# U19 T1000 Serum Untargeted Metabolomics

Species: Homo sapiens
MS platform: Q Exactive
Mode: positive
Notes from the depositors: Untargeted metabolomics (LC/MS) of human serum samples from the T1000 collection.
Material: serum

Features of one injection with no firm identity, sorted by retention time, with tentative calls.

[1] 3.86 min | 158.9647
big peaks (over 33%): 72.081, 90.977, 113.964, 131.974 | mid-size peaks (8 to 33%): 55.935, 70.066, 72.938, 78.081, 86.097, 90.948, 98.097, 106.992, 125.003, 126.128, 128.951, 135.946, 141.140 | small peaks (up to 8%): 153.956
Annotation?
Likely inorganic or metal-containing ion. This scan alone may not settle the call. Estimated probability 0.78.

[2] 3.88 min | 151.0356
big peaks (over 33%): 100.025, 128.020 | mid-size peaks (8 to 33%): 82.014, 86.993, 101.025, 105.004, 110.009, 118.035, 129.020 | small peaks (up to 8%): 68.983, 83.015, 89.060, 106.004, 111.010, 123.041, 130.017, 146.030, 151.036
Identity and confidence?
Probably not a sample metabolite as such: magnesium adduct ion, MgC5H7N2O2+. Estimated probability 0.79.

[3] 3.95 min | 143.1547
big peaks (over 33%): 84.960, 100.112 [C6H14N+ (loss of C2H5N)], 114.115 | mid-size peaks (8 to 33%): 72.081 [C4H10N+ (loss of C4H9N)], 79.018, 85.076 [C4H9N2+ (loss of C4H10)], 102.970, 121.966, 143.155 [C8H19N2+ precursor] | small peaks (up to 8%): 62.930, 86.097, 88.023, 98.097 [C6H12N+ (loss of C2H7N)], 101.116, 103.956, 113.108, 115.119, 120.981
Best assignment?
Ion C8H19N2+, likely [M+H]+ of C8H18N2; structure open. Estimated probability 0.75.

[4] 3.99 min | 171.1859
big peaks (over 33%): 100.112 [C6H14N+ (loss of C4H9N)], 142.147 | mid-size peaks (8 to 33%): 72.081 [C4H10N+ (loss of C6H13N)], 88.953, 113.108 [C6H13N2+ (loss of C4H10)], 171.186 [C10H23N2+ precursor] | small peaks (up to 8%): 72.045, 86.097 [C5H12N+ (loss of C5H11N)], 89.071, 101.116, 106.963, 109.101, 128.144 [C8H18N+ (loss of C2H5N)], 130.017, 130.967, 141.139, 143.150, 148.977
What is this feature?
Ion C10H23N2+, likely [M+H]+ of C10H22N2; structure open. Estimated probability 0.89.
Candidates for C10H22N2 [M+H]+, with the chance of each: 17% N,N,N',N'-tetraethylethene-1,2-diamine, CCN(C=CN(CC)CC)CC; 83% other

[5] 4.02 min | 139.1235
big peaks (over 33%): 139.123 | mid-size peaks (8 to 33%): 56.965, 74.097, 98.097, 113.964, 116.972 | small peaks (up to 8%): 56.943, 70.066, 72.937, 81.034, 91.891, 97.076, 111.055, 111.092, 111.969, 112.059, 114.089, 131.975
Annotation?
Ion formula probably C8H15N2+. This spectrum alone may not be enough to confirm it.

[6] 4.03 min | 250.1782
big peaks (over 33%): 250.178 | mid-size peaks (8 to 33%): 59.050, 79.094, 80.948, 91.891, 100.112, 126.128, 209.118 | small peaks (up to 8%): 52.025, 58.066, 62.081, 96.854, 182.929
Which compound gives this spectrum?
Ion formula C13H25NNaO2+; adduct and structure open. This ion alone may not settle the call.

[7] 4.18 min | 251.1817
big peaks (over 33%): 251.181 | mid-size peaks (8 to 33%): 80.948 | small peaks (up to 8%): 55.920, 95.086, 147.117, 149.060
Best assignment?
Low-mass fragments fit 147.117 C11H15+, 95.086 C7H11+.

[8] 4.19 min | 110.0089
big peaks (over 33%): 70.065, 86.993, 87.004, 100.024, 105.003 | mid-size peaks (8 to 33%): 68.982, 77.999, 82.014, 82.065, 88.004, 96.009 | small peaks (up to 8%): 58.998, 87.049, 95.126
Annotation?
Probably not a sample metabolite as such: magnesium adduct ion, MgC3H4NO2+. Estimated probability 0.78.

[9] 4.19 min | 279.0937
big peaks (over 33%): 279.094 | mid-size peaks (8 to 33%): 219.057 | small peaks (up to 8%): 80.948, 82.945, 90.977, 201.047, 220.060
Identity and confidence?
Ion formula probably C18H16OP+.

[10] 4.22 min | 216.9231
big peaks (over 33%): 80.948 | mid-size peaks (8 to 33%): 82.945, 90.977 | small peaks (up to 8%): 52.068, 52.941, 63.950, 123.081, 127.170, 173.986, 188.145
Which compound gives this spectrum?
Probably not a sample metabolite as such: salt cluster ion, C2O2ClF3Na3+. Estimated probability 0.97.

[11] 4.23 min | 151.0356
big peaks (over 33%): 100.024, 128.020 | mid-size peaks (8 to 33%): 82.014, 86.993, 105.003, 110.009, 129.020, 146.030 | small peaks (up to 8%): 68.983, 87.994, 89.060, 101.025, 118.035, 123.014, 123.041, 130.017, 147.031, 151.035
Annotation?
Probably not a sample metabolite as such: magnesium adduct ion, MgC5H7N2O2+. Estimated probability 0.79.

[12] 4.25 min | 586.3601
big peaks (over 33%): 357.279 [C24H37O2+], 358.283 | mid-size peaks (8 to 33%): 121.101 [C9H13+], 141.019 [C6H5O4+], 161.133 [C12H17+], 201.164 [C15H21+], 215.180 [C16H23+], 275.201 [C18H27O2+], 339.268 | small peaks (up to 8%): 91.891, 95.086 [C7H11+], 135.117 [C10H15+], 175.149 [C13H19+], 177.128 [C12H17O+], 391.153, 455.658, 511.953, 527.726
Annotation?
Tentatively chenodeoxycholoyl-24-O-(beta-glucuronate), CC(CCC(=O)OC1OC(C(=O)O)C(O)C(O)C1O)C1CCC2C3C(O)CC4CC(O)CCC4(C)C3CCC12C or a related isomer (C30H48O10, [M+NH4]+). Likely class: Steroids and steroid derivatives. Estimated probability 0.52.
Candidates for C30H48O10 [M+NH4]+, with the chance of each: 23% chenodeoxycholoyl-24-O-(beta-glucuronate), CC(CCC(=O)OC1OC(C(=O)O)C(O)C(O)C1O)C1CCC2C3C(O)CC4CC(O)CCC4(C)C3CCC12C; 9% hyodeoxycholate 6-O-(beta-glucuronate), CC(CCC(=O)O)C1CCC2C3CC(OC4OC(C(=O)O)C(O)C(O)C4O)C4CC(O)CCC4(C)C3CCC12C; 7% CC(CCC(=O)O)C1CCC2C3C(O)CC4CC(OC5OC(C(=O)O)C(O)C(O)C5O)CCC4(C)C3CCC12C; 5% deoxycholic acid 3-glucuronide, CC(CCC(=O)O)C1CCC2C3CCC4CC(OC5OC(C(=O)O)C(O)C(O)C5O)CCC4(C)C3CC(O)C12C; 4% deoxycholoyl-24-O-(beta-glucuronate), CC(CCC(=O)OC1OC(C(=O)O)C(O)C(O)C1O)C1CCC2C3CCC4CC(O)CCC4(C)C3CC(O)C12C; 52% other

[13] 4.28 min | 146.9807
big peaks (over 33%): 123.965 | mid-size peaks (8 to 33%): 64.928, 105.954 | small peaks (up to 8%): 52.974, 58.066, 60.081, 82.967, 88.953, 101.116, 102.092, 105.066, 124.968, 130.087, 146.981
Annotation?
Likely inorganic or metal-containing ion. Estimated probability 0.80.

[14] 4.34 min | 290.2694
big peaks (over 33%): 290.269 [C16H36NO3+ precursor] | mid-size peaks (8 to 33%): 88.076 [C4H10NO+], 242.248 [C15H32NO+ (loss of CH4O2)] | small peaks (up to 8%): 56.050 [C3H6N+], 57.070 [C4H9+], 58.066 [C3H8N+], 69.070 [C5H9+], 71.086 [C5H11+], 74.060 [C3H8NO+], 86.060 [C4H8NO+], 90.977, 91.891, 97.101, 118.087 [C5H12NO2+], 122.081 [C4H12NO3+], 243.252, 272.258, 279.702
Annotation?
Ion C16H36NO3+, likely [M+H]+ of C16H35NO3; structure open. Estimated probability 0.90.
Candidates for C16H35NO3 [M+H]+, with the chance of each: 49% N,N-bis(2-hydroxyethyl)dodecan-1-amine oxide, CCCCCCCCCCCC[N+]([O-])(CCO)CCO; 51% other

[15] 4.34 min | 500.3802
big peaks (over 33%): 59.050 [C3H7O+], 89.060 [C4H9O2+], 145.123 [C8H17O2+] | mid-size peaks (8 to 33%): 55.055 [C4H7+], 57.070 [C4H9+], 83.086 [C6H11+], 87.081 [C5H11O+], 90.977, 101.096 [C6H13O+], 103.076 [C5H11O2+], 131.107 [C7H15O2+], 147.102 [C7H15O3+], 159.138 [C9H19O2+], 203.164 [C11H23O3+], 396.679 | small peaks (up to 8%): 133.086 [C6H13O3+], 361.987, 449.116
Identity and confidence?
Tentatively CCCCOCCOCCOCCOCCOCCOCCOCCOCCOCCCC or a related isomer (C24H50O9, [M+NH4]+). Likely class: Organooxygen compounds. Estimated probability 0.51.
Candidates for C24H50O9 [M+NH4]+, with the chance of each: 28% CCCCOCCOCCOCCOCCOCCOCCOCCOCCOCCCC; 3% CCCCOCCOCCOCC(C)OCC(C)OCC(C)OCC(C)OCCOCCO (in silico); 69% other

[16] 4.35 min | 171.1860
big peaks (over 33%): 100.112 [C6H14N+ (loss of C4H9N)], 142.147 | mid-size peaks (8 to 33%): 72.081 [C4H10N+ (loss of C6H13N)], 88.953, 113.108 [C6H13N2+ (loss of C4H10)], 171.186 [C10H23N2+ precursor] | small peaks (up to 8%): 55.055, 72.045, 86.097 [C5H12N+ (loss of C5H11N)], 89.071, 101.116, 106.963, 111.081, 128.144 [C8H18N+ (loss of C2H5N)], 130.061, 141.139, 143.150, 148.028
Best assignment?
Ion C10H23N2+, likely [M+H]+ of C10H22N2; structure open. Estimated probability 0.89.
Candidates for C10H22N2 [M+H]+, with the chance of each: 17% N,N,N',N'-tetraethylethene-1,2-diamine, CCN(C=CN(CC)CC)CC; 83% other

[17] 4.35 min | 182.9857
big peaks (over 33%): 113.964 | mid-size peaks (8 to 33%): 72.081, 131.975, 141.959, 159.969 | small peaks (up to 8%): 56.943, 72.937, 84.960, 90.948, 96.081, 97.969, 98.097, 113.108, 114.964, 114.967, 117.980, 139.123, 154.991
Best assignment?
Likely inorganic or metal-containing ion. Estimated probability 0.80.

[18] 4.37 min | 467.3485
big peaks (over 33%): 414.301 [C26H40NO3+ (loss of 2 H2O + NH3)] | mid-size peaks (8 to 33%): 64.978, 76.040 [C2H6NO2+], 85.065 [C5H9O+], 90.977, 147.117 [C11H15+], 158.081 [C7H12NO3+], 194.936, 201.164 [C15H21+], 215.179 [C16H23+], 262.923, 321.258 [C24H33+], 339.269 [C24H35O+], 415.304, 432.312 [C26H42NO4+ (loss of H2O + NH3)] | small peaks (up to 8%): 80.948, 161.133 [C12H17+], 177.128 [C12H17O+]
Which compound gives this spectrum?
Likely Glycoursodeoxycholic acid, CC(CCC(=O)NCC(=O)O)C1CCC2C3C(O)CC4CC(O)CCC4(C)C3CCC12C or a close isomer (C26H43NO5, [M+NH4]+). Estimated probability 0.82.
Candidates for C26H43NO5 [M+NH4]+, with the chance of each: 30% glycodeoxycholic acid, CC(CCC(=O)NCC(=O)O)C1CCC2C3CCC4CC(O)CCC4(C)C3CC(O)C12C; 12% Glycoursodeoxycholic acid, CC(CCC(=O)NCC(=O)O)C1CCC2C3C(O)CC4CC(O)CCC4(C)C3CCC12C; 7% Glycohyodeoxycholic acid, CC(CCC(=O)NCC(=O)O)C1CCC2C3CC(O)C4CC(O)CCC4(C)C3CCC12C; 51% other

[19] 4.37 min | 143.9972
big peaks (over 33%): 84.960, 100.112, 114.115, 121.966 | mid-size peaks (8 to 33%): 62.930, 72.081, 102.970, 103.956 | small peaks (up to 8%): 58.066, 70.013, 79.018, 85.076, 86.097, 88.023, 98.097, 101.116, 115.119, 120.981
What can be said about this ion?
Low-mass fragments fit 79.018 C5H3O+.

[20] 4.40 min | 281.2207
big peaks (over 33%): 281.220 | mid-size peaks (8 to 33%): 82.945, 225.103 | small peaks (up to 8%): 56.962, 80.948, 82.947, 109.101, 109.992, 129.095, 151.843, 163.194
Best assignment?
Ion formula C14H30N2NaO2+; adduct and structure open. This ion alone may not settle the call.

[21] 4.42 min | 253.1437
big peaks (over 33%): 193.123 [C12H17O2+ (loss of C2H4O2)] | mid-size peaks (8 to 33%): 55.055 [C4H7+], 57.070 [C4H9+], 60.045, 69.070 [C5H9+], 83.086 [C6H11+], 97.101 [C7H13+], 121.102 [C9H13+], 151.076 [C9H11O2+], 194.127, 212.238, 253.143 [C14H21O4+ precursor] | small peaks (up to 8%): 80.948, 109.065 [C7H9O+], 109.101 [C8H13+], 111.117 [C8H15+], 123.081 [C8H11O+], 125.133 [C9H17+]
Which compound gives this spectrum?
Ion C14H21O4+, likely [M+H]+ of C14H20O4; structure open. Estimated probability 0.89.

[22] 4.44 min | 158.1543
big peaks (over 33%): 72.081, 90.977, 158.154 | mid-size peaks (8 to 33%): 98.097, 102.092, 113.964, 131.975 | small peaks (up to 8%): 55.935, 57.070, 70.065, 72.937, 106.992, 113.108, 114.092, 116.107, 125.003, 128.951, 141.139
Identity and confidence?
Ion C9H20NO+, likely [M+H]+ of C9H19NO; structure open.

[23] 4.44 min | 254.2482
big peaks (over 33%): 69.070 [C5H9+], 83.086 [C6H11+], 212.238 [C14H30N+ (loss of C2H2O)], 254.248 [C16H32NO+ precursor] | mid-size peaks (8 to 33%): 55.055 [C4H7+], 57.070 [C4H9+], 60.045 [C2H6NO+], 95.086 [C7H11+], 97.101 [C7H13+], 111.117 [C8H15+], 121.101 [C9H13+], 123.081 [C8H11O+], 128.954, 135.117 [C10H15+], 137.097 [C9H13O+], 165.078, 213.241, 232.929
What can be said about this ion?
Ion C16H32NO+, likely [M+H]+ of C16H31NO; structure open. Estimated probability 0.87.
Candidates for C16H31NO [M+H]+, with the chance of each: 22% N-[(E)-tetradec-2-enyl]acetamide, CCCCCCCCCCCC=CCNC(C)=O; 78% other

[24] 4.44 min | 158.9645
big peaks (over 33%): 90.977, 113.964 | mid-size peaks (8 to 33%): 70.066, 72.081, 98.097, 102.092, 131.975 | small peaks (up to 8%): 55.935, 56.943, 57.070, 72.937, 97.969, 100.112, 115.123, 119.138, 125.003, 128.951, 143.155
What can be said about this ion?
Likely inorganic or metal-containing ion. This scan alone may not settle the call. Estimated probability 0.78.

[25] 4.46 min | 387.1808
big peaks (over 33%): 105.070 [C8H9+] | mid-size peaks (8 to 33%): 80.948, 106.074, 121.065 [C8H9O+] | small peaks (up to 8%): 64.978, 69.034 [C4H5O+], 90.977, 171.184, 193.887, 203.199, 225.156, 309.205, 321.184
Annotation?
[M+H]+ of C22H26O6; best candidate, uncertain: Cc1ccc(C2OC3COC(c4ccc(C)cc4)OC3C(C(O)CO)O2)cc1. This scan alone may not settle the call. Estimated probability 0.65.
Candidates for C22H26O6 [M+H]+, with the chance of each: 65% Cc1ccc(C2OC3COC(c4ccc(C)cc4)OC3C(C(O)CO)O2)cc1; 3% Cc1cccc(C2OC3COC(c4cccc(C)c4)OC3C(C(O)CO)O2)c1; 3% Cc1ccc(C2OC3COC(c4ccccc4C)OC3C(C(O)CO)O2)cc1; 29% other
